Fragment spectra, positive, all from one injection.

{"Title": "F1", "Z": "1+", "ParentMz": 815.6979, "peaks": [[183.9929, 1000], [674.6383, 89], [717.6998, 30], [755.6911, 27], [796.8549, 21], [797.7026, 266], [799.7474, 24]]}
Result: Composition C47H96N2O6P+; not identified further. This scan alone may not settle the call. Retention 24.9 min.

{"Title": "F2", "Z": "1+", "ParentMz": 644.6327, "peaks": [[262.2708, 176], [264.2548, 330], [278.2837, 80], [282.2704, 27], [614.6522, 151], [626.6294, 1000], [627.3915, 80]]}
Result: Composition C43H82NO2+; not identified further. This scan alone may not settle the call. Retention 24.9 min.

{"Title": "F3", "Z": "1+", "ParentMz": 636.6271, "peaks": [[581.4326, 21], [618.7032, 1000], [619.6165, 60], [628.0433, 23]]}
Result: Tentative composition C41H82NO3+. This scan alone may not settle the call. Much of the strong signal is not assigned to this ion. Retention 25.0 min.

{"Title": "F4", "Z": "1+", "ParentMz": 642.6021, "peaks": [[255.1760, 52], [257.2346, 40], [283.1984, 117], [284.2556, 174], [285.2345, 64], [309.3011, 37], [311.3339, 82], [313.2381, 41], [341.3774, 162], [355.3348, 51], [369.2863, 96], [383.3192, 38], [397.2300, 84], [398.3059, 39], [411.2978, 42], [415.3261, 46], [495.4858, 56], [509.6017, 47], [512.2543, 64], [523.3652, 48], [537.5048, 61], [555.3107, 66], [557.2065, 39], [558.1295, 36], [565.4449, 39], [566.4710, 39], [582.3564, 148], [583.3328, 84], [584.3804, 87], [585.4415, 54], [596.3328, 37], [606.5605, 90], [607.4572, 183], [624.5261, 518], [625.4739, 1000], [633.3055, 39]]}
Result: Composition C39H80NO5+; not identified further. This scan alone may not settle the call. Retention 25.1 min.

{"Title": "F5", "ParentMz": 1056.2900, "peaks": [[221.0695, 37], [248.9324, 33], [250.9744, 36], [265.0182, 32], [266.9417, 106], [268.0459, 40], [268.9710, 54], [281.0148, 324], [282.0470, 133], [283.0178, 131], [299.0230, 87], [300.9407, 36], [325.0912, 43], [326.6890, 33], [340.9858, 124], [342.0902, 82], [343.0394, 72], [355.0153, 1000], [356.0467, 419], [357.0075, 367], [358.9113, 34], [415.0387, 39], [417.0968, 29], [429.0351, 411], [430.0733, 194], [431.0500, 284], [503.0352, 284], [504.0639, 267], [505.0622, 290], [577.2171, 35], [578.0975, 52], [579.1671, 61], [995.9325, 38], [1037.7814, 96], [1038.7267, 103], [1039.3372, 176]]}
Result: Reads as siloxane background ion. This scan alone may not settle the call. Retention 25.1 min.

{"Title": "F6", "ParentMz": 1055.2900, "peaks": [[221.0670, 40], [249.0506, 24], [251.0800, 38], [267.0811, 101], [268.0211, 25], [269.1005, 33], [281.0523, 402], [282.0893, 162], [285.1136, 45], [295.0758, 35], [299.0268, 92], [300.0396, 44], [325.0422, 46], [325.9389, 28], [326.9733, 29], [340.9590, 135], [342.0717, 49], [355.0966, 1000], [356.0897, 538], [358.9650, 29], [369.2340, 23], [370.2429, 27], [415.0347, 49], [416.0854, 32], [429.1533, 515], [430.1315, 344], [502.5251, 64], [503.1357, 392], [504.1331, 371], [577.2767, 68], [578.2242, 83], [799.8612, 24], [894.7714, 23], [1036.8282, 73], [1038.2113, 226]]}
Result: Reads as siloxane background ion. This scan alone may not settle the call. Retention 25.2 min.

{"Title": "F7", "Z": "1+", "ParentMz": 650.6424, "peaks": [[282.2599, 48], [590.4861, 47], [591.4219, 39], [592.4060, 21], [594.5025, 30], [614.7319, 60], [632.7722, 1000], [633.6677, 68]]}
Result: Composition C42H84NO3+; not identified further. This scan alone may not settle the call. Retention 25.2 min.

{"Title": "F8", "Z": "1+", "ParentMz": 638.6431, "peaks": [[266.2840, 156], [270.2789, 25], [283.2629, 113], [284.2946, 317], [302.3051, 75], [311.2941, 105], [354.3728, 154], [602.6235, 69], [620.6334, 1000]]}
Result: Fragment formulas: 620.6334 C41H82NO2+, 354.3728 C23H48NO+, 284.2946 C18H38NO+, 266.2840 C18H36N+. Likely the lipid Cer 41:0;O2 (C41H83NO3, [M+H]+). Retention 25.2 min.

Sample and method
Species: Homo sapiens
Instrument: LTQ Velos ETD
Preparation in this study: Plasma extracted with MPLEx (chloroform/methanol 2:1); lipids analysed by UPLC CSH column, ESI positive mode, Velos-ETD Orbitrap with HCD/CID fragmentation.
Method: LC-MS/MS lipidomics, positive mode
Material: blood plasma
Data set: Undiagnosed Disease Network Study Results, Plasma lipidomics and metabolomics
